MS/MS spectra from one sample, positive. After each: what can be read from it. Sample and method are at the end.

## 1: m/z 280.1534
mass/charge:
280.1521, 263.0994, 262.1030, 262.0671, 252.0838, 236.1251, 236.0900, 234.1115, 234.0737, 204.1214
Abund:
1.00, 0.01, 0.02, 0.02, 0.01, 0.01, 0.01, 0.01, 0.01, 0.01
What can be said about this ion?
Best ion formula, uncertain: C15H22NO4+. RT = 67 s

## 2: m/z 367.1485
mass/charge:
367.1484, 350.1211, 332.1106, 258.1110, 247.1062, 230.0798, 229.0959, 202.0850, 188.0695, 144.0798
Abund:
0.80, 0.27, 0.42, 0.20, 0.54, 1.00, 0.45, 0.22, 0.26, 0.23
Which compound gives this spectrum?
Tentatively Tryptophan 2-C-mannoside, NC(Cc1c(C2OC(CO)C(O)C(O)C2O)[nH]c2ccccc12)C(=O)O (C17H22N2O7, [M+H]+). (p = 0.60). RT = 67 s.
Annotated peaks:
367.1484 precursor
350.1211 C17H20NO7+
332.1106 C17H18NO6+
258.1110 C15H16NO3+
247.1062 C13H15N2O3+
230.0798 C13H12NO3+
229.0959 C13H13N2O2+
202.0850 C12H12NO2+
188.0695 C11H10NO2+
144.0798 C10H10N+
Chance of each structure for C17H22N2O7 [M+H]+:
Tryptophan 2-C-mannoside, NC(Cc1c(C2OC(CO)C(O)C(O)C2O)[nH]c2ccccc12)C(=O)O (0.60)
O=C(O)C1Cc2c([nH]c3ccccc23)C(C(O)C(O)C(O)C(O)CO)N1 (0.10)
1-beta-D-Glucopyranosyl-L-tryptophan, NC(Cc1cn(C2OC(CO)C(O)C(O)C2O)c2ccccc12)C(=O)O (0.06)
none of these (0.24)

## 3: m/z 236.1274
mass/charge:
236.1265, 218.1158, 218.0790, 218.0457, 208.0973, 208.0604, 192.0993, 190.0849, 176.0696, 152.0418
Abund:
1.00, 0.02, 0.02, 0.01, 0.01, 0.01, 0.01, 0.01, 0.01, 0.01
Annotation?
The ion is C13H18NO3+. This scan alone may not settle the call. RT = 70 s

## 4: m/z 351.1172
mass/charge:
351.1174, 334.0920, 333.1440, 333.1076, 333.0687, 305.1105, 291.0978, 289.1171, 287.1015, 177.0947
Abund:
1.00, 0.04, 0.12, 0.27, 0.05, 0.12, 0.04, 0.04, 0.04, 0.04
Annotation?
Precursor loses CH2O2 to 305.1105, CH2O2 + H2O to 287.1015. RT = 74 s

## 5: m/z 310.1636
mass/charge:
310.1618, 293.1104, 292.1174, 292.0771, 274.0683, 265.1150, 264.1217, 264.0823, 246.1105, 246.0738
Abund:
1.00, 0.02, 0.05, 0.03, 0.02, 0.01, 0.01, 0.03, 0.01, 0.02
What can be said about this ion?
Best ion formula, uncertain: C16H24NO5+. RT = 79 s

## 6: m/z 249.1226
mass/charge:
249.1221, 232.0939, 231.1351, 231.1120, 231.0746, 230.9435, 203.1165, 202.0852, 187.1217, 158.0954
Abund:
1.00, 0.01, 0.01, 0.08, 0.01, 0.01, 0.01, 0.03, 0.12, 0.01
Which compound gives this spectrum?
Likely formula C13H16N2O3 ([M+H]+, ion C13H17N2O3+). (p = 0.71). RT = 84 s.
Annotated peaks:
249.1221 precursor
231.1120 C13H15N2O2+
203.1165 C12H15N2O+
202.0852 C12H12NO2+
187.1217 C12H15N2+
158.0954 C11H12N+

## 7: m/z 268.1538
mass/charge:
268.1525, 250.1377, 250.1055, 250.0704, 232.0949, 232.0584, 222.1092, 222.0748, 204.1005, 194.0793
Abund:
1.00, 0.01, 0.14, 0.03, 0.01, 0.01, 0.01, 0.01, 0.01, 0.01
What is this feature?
Best ion formula, uncertain: C14H22NO4+. The call may need more than this one scan. RT = 86 s

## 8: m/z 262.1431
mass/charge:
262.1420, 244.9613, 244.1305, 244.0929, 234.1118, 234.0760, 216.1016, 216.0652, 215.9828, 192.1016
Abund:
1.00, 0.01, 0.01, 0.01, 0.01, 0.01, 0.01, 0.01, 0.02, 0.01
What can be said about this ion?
Probably not a sample metabolite as such: calcium adduct ion, CaC9H24N3O3+. (p = 0.61). RT = 86 s

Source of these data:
Source given for the study: environmental samples
MS platform: LTQ Orbitrap Elite
Study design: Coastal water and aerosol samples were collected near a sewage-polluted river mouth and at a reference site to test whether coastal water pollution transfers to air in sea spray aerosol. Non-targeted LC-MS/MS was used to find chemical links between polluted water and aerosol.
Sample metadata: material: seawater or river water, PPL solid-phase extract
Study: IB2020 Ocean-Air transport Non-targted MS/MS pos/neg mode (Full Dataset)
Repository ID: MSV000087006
